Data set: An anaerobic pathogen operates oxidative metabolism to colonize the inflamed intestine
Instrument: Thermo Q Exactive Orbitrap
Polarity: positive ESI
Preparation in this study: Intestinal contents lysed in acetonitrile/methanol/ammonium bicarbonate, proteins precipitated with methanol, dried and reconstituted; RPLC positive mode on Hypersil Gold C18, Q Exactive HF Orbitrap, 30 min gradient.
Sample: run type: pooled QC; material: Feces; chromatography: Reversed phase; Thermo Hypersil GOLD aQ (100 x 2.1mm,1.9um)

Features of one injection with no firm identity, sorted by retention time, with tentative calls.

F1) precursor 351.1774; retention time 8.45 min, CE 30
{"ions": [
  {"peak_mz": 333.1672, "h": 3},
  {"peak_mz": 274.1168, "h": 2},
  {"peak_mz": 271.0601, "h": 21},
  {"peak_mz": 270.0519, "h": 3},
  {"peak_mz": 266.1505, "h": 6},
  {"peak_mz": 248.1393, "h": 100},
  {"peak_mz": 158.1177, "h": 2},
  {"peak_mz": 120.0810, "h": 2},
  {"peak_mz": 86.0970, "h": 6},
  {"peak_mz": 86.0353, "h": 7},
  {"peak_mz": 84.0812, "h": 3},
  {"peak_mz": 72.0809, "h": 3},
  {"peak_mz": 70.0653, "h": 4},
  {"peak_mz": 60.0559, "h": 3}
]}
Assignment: Unknown.

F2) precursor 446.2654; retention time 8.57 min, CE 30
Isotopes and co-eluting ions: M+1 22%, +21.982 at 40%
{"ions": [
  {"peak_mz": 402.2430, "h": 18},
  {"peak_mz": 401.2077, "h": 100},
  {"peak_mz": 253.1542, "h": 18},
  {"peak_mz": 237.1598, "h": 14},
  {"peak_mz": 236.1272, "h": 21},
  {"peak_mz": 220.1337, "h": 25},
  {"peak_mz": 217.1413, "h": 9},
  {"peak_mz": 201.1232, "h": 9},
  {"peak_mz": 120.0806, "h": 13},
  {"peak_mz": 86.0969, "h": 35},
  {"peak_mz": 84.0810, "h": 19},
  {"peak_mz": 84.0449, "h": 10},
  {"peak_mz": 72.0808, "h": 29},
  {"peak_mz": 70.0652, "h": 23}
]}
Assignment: Best ion formula, uncertain: C24H36N3O5+. A better scan would help confirm this. Estimated probability 0.82.
Annotated peaks: 70.0652 C4H8N+; 72.0808 C4H10N+; 84.0449 C4H6NO+; 84.0810 C5H10N+; 86.0969 C5H12N+; 120.0806 C8H10N+; 201.1232 C9H17N2O3+; 220.1337 C13H18NO2+; 237.1598 C13H21N2O2+; 253.1542 C13H21N2O3+ (loss of C11H15NO2); 401.2077 C22H29N2O5+ (loss of C2H7N)

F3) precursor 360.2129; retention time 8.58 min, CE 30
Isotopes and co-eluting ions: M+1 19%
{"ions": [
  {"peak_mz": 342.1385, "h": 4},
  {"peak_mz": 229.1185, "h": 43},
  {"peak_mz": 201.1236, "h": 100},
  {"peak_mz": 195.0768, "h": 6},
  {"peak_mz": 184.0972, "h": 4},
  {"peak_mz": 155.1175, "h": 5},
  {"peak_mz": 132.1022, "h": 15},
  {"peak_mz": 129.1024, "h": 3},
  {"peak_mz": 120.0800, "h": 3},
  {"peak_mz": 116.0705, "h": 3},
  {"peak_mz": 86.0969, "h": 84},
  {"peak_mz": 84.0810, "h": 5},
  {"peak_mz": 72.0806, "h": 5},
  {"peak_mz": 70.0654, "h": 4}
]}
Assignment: Tentatively Asp-Ile-Ile, CCC(C)C(NC(=O)C(NC(=O)C(N)CC(=O)O)C(C)CC)C(=O)O or a related isomer (C16H29N3O6, [M+H]+). Estimated probability 0.51.
Annotated peaks: 70.0654 C4H8N+; 72.0806 C4H10N+; 84.0810 C5H10N+; 86.0969 C5H12N+; 132.1022 C6H14NO2+; 155.1175 C8H15N2O+; 184.0972 C9H14NO3+ (loss of C7H16N2O3); 195.0768 C9H11N2O3+ (loss of C7H19NO3); 201.1236 C9H17N2O3+ (loss of C7H13NO3); 229.1185 C10H17N2O4+ (loss of C6H13NO2)

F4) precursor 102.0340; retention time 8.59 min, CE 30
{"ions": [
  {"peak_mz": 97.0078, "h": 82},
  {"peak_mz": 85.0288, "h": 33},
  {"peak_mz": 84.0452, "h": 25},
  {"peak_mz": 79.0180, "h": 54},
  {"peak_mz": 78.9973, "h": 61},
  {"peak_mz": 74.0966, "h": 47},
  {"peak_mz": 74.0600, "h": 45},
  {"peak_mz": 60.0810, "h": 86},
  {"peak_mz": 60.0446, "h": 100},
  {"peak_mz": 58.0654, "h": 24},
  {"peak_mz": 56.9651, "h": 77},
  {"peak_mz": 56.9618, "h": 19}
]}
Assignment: No annotation. The spectrum may be mixed.

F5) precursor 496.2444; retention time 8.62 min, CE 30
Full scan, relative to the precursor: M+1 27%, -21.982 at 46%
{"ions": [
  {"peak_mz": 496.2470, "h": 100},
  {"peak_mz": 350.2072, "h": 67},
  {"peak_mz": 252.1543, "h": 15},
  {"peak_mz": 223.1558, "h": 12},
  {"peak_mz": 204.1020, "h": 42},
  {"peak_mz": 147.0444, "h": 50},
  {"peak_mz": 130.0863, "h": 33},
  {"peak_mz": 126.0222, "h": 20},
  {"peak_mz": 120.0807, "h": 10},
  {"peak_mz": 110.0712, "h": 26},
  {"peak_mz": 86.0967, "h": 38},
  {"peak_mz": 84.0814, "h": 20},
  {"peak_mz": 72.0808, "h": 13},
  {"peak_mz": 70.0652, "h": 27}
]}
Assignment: C27H34N3O6+; most likely C27H33N3O6 as [M+H]+. No structure assigned. A better scan would help confirm this. Estimated probability 0.91.
Annotated peaks: 70.0652 C4H8N+; 72.0808 C4H10N+; 84.0814 C5H10N+; 86.0967 C5H12N+; 110.0712 C5H8N3+; 120.0807 C8H10N+; 130.0863 C6H12NO2+; 147.0444 C9H7O2+; 204.1020 C12H14NO2+; 350.2072 C18H28N3O4+ (loss of C9H6O2); 496.2470 C27H34N3O6+ precursor
Chance of each structure for C27H33N3O6 [M+H]+: 6% COc1ccc2cc1Oc1cc(cc(OC)c1O)C=CC(=O)NCCCCNCCCNC(=O)C=C2; 4% COc1cc2ccc1Oc1cc(cc(OC)c1O)C=CC(=O)NCCCCNCCCNC(=O)C=C2 (in silico); 3% COc1c2ccc(c1OC)Oc1cc(ccc1O)C=CC(=O)NCCCNCCCCNC(=O)C=C2; 87% none of these

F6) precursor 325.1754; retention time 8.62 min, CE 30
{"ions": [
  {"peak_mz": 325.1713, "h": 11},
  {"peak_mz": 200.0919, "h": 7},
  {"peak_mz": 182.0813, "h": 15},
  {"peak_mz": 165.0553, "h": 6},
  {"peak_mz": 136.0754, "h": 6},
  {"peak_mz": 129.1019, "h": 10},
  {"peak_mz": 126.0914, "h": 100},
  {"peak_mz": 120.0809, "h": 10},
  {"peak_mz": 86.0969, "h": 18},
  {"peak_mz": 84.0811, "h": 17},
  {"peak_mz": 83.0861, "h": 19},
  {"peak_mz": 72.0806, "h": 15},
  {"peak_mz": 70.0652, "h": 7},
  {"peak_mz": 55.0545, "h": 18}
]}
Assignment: Best ion formula, uncertain: C16H25N2O5+. Estimated probability 0.58.
Annotated peaks: 55.0545 C4H7+; 70.0652 C4H8N+; 72.0806 C4H10N+; 83.0861 C6H11+; 84.0811 C5H10N+; 86.0969 C5H12N+; 120.0809 C8H10N+; 126.0914 C7H12NO+ (loss of C9H13NO4); 129.1019 C6H13N2O+ (loss of C10H12O4); 136.0754 C8H10NO+ (loss of C8H15NO4); 165.0553 C9H9O3+ (loss of C7H16N2O2); 182.0813 C9H12NO3+ (loss of C7H13NO2); 200.0919 C9H14NO4+ (loss of C7H11NO)

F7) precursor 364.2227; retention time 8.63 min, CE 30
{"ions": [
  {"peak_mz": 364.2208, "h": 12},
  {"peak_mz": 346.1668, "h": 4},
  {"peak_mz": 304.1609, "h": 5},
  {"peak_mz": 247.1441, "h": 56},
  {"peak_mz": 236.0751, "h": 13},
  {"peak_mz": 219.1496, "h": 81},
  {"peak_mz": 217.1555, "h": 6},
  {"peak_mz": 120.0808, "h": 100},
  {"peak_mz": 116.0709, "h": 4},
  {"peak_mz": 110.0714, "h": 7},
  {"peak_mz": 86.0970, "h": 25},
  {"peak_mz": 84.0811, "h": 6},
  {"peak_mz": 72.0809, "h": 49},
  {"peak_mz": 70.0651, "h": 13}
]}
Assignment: Tentatively Val-Phe-Val, CC(C)C(N)C(=O)NC(Cc1ccccc1)C(=O)NC(C(=O)O)C(C)C or a related isomer (C19H29N3O4, [M+H]+). Estimated probability 0.52.
Annotated peaks: 70.0651 C4H8N+; 72.0809 C4H10N+; 84.0811 C5H10N+; 86.0970 C5H12N+; 110.0714 C5H8N3+; 116.0709 C5H10NO2+; 120.0808 C8H10N+; 217.1555 C10H21N2O3+ (loss of C9H9NO); 219.1496 C13H19N2O+ (loss of C6H11NO3); 247.1441 C14H19N2O2+ (loss of C5H11NO2); 364.2208 C19H30N3O4+ precursor
Chance of each structure for C19H29N3O4 [M+H]+: 30% Phe-Val-Val, CC(C)C(NC(=O)C(NC(=O)C(N)Cc1ccccc1)C(C)C)C(=O)O; 5% Val-Phe-Val, CC(C)C(N)C(=O)NC(Cc1ccccc1)C(=O)NC(C(=O)O)C(C)C; 65% none of these

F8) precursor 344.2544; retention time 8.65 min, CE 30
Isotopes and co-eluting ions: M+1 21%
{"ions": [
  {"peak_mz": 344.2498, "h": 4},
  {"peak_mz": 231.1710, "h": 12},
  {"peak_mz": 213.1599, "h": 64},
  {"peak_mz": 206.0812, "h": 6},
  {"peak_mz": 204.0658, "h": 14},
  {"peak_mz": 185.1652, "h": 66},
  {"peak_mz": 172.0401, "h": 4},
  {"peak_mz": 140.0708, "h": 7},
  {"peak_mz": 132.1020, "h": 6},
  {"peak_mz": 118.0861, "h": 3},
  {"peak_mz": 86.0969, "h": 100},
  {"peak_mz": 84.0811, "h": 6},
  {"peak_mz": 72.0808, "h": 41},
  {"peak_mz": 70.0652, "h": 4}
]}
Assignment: Tentatively Val-Leu-Ile, CCC(C)C(NC(=O)C(CC(C)C)NC(=O)C(N)C(C)C)C(=O)O or a related isomer (C17H33N3O4, [M+H]+). Estimated probability 0.51.
Annotated peaks: 70.0652 C4H8N+; 72.0808 C4H10N+; 84.0811 C5H10N+; 86.0969 C5H12N+; 132.1020 C6H14NO2+; 140.0708 C7H10NO2+; 185.1652 C10H21N2O+ (loss of C7H13NO3); 213.1599 C11H21N2O2+ (loss of C6H13NO2); 231.1710 C11H23N2O3+ (loss of C6H11NO)
Chance of each structure for C17H33N3O4 [M+H]+: 6% Val-Ile-Ile, CCC(C)C(NC(=O)C(NC(=O)C(N)C(C)C)C(C)CC)C(=O)O; 4% Val-Ile-Leu, CCC(C)C(NC(=O)C(N)C(C)C)C(=O)NC(CC(C)C)C(=O)O; 3% Val-Leu-Ile, CCC(C)C(NC(=O)C(CC(C)C)NC(=O)C(N)C(C)C)C(=O)O; 87% none of these

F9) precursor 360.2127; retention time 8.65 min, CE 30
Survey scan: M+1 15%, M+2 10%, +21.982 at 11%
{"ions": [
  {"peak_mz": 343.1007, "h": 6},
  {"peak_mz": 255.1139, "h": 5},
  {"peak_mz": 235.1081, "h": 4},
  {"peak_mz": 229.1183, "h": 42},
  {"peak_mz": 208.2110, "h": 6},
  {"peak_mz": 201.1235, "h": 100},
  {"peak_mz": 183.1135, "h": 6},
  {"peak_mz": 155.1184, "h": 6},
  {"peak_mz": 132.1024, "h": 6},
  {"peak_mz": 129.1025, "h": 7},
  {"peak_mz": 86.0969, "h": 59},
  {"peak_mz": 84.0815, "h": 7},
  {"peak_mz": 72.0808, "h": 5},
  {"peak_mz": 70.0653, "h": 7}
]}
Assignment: Tentatively Asp-Ile-Ile, CCC(C)C(NC(=O)C(NC(=O)C(N)CC(=O)O)C(C)CC)C(=O)O or a related isomer (C16H29N3O6, [M+H]+). Estimated probability 0.51.
Annotated peaks: 70.0653 C4H8N+; 72.0808 C4H10N+; 84.0815 C5H10N+; 86.0969 C5H12N+; 129.1025 C6H13N2O+; 132.1024 C6H14NO2+; 155.1184 C8H15N2O+; 183.1135 C9H15N2O2+ (loss of C7H15NO4); 201.1235 C9H17N2O3+ (loss of C7H13NO3); 229.1183 C10H17N2O4+ (loss of C6H13NO2)

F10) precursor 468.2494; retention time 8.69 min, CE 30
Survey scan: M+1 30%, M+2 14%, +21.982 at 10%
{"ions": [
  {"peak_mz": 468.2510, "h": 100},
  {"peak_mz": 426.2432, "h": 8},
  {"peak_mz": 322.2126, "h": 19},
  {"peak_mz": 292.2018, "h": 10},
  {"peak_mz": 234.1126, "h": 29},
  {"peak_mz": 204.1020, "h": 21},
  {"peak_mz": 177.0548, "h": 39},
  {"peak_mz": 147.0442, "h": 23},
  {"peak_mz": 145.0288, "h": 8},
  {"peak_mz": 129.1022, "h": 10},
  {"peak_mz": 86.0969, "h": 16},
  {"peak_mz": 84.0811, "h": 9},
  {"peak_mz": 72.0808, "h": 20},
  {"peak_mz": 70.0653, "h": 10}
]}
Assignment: Tentatively COc1cc(C=CC(=O)NCCCCNCCCNC(=O)C=Cc2ccc(O)cc2)ccc1O or a related isomer (C26H33N3O5, [M+H]+). Estimated probability 0.52.
Annotated peaks: 70.0653 C4H8N+; 72.0808 C4H10N+; 84.0811 C5H10N+; 86.0969 C5H12N+; 129.1022 C6H13N2O+; 145.0288 C9H5O2+; 147.0442 C9H7O2+; 177.0548 C10H9O3+; 204.1020 C12H14NO2+; 234.1126 C13H16NO3+; 292.2018 C16H26N3O2+ (loss of C10H8O3); 322.2126 C17H28N3O3+ (loss of C9H6O2); 468.2510 C26H34N3O5+ precursor
Chance of each structure for C26H33N3O5 [M+H]+: 22% COc1cc(C=CC(=O)NCCCN(CCCCN)C(=O)C=Cc2ccc(O)cc2)ccc1O; 21% COc1cc(C=CC(=O)N(CCCCN)CCCNC(=O)C=Cc2ccc(O)cc2)ccc1O; 5% COc1cc(C=CC(=O)N(CCCN)CCCCNC(=O)C=Cc2ccc(O)cc2)ccc1O; 3% COc1cc(C=CC(=O)NCCCCNCCCNC(=O)C=Cc2ccc(O)cc2)ccc1O; 49% none of these

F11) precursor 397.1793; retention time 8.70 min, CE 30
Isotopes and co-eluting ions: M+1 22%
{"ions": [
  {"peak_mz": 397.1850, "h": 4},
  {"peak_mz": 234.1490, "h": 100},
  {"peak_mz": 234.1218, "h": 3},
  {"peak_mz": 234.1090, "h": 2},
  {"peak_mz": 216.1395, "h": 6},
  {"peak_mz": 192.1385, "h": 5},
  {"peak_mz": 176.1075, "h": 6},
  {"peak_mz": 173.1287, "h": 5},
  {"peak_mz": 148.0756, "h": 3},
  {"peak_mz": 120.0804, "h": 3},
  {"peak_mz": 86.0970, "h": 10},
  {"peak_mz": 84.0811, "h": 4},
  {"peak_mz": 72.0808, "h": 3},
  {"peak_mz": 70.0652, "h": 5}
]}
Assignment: Best ion formula, uncertain: C19H29N2O5S+. Estimated probability 0.81.
Annotated peaks: 70.0652 C4H8N+; 84.0811 C5H10N+; 86.0970 C5H12N+; 173.1287 C8H17N2O2+; 176.1075 C11H14NO+; 192.1385 C12H18NO+; 216.1395 C14H18NO+ (loss of C5H11NO4S); 234.1490 C14H20NO2+ (loss of C5H9NO3S)

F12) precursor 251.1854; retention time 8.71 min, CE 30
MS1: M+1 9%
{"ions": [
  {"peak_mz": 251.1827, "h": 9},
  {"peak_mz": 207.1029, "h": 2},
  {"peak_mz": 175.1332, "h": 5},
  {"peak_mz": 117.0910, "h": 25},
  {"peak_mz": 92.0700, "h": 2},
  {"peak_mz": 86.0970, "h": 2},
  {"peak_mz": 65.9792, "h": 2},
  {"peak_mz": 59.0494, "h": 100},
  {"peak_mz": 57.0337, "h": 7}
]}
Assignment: [M+H]+ of C12H26O5; best candidate, uncertain: Tetrapropylene glycol, CC(O)COC(C)COC(C)COC(C)CO. Estimated probability 0.53.
Annotated peaks: 57.0337 C3H5O+ (loss of C9H22O4); 59.0494 C3H7O+ (loss of C9H20O4); 117.0910 C6H13O2+ (loss of C6H14O3); 175.1332 C9H19O3+ (loss of C3H8O2); 251.1827 C12H27O5+ precursor
Chance of each structure for C12H26O5 [M+H]+: 53% Tetrapropylene glycol, CC(O)COC(C)COC(C)COC(C)CO; 7% CC(O)COCC(C)OC(C)COCC(C)O; 6% 1-[2-[2-(2-hydroxypropoxy)propoxy]propoxy]propan-2-ol, CC(O)COCC(C)OCC(C)OCC(C)O; 4% 3-[3-[3-(3-hydroxypropoxy)propoxy]propoxy]propan-1-ol, OCCCOCCCOCCCOCCCO; 30% none of these

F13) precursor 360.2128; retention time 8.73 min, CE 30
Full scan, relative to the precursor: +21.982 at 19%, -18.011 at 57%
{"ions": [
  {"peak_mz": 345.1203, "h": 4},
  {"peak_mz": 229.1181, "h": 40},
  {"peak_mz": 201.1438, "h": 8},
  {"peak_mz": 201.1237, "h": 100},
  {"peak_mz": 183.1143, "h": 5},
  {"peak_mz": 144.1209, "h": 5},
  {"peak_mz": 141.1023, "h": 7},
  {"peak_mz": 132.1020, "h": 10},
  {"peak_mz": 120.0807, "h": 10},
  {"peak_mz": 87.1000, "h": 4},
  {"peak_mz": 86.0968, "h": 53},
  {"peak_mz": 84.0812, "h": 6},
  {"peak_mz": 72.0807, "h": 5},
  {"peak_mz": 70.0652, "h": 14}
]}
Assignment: Small ions: 141.1023 C7H13N2O+, 132.1020 C6H14NO2+, 120.0807 C8H10N+, 86.0968 C5H12N+, 84.0812 C5H10N+, 72.0807 C4H10N+, 70.0652 C4H8N+. Commonly read as 86.0968 (leucine or isoleucine immonium), though other structures fit.

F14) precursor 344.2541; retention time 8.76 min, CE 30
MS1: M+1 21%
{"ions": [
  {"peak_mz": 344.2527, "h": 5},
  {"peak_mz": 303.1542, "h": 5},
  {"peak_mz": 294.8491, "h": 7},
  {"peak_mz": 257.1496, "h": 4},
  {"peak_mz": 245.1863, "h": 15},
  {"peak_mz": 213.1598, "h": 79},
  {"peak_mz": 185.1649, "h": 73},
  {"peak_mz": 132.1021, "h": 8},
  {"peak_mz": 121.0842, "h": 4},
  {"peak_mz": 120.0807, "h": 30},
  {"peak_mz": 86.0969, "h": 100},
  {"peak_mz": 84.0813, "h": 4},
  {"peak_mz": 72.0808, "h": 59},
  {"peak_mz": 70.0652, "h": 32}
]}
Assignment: Tentatively Val-Leu-Ile, CCC(C)C(NC(=O)C(CC(C)C)NC(=O)C(N)C(C)C)C(=O)O or a related isomer (C17H33N3O4, [M+H]+). Class: Polypeptides. Estimated probability 0.51.
Annotated peaks: 70.0652 C4H8N+; 72.0808 C4H10N+; 84.0813 C5H10N+; 86.0969 C5H12N+; 120.0807 C8H10N+; 132.1021 C6H14NO2+; 185.1649 C10H21N2O+ (loss of C7H13NO3); 213.1598 C11H21N2O2+ (loss of C6H13NO2); 245.1863 C12H25N2O3+ (loss of C5H9NO); 257.1496 C12H21N2O4+ (loss of C5H13N); 344.2527 C17H34N3O4+ precursor
Chance of each structure for C17H33N3O4 [M+H]+: 6% Val-Ile-Ile, CCC(C)C(NC(=O)C(NC(=O)C(N)C(C)C)C(C)CC)C(=O)O; 4% Val-Ile-Leu, CCC(C)C(NC(=O)C(N)C(C)C)C(=O)NC(CC(C)C)C(=O)O; 3% Val-Leu-Ile, CCC(C)C(NC(=O)C(CC(C)C)NC(=O)C(N)C(C)C)C(=O)O; 87% none of these

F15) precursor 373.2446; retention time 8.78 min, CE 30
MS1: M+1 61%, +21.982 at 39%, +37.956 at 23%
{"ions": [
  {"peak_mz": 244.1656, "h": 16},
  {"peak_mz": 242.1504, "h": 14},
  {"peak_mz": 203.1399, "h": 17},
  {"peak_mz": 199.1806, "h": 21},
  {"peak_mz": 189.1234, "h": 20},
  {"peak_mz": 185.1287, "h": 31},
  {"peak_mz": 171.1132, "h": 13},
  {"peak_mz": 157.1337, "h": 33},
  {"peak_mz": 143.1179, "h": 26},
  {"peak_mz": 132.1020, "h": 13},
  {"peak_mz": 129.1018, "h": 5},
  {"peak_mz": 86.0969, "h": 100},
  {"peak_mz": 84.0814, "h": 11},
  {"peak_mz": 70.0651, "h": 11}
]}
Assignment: Small ions: 171.1132 C8H15N2O2+, 157.1337 C8H17N2O+, 143.1179 C7H15N2O+, 132.1020 C6H14NO2+, 86.0969 C5H12N+, 84.0814 C5H10N+, 70.0651 C4H8N+. Commonly read as 86.0969 (leucine or isoleucine immonium), though other structures fit.
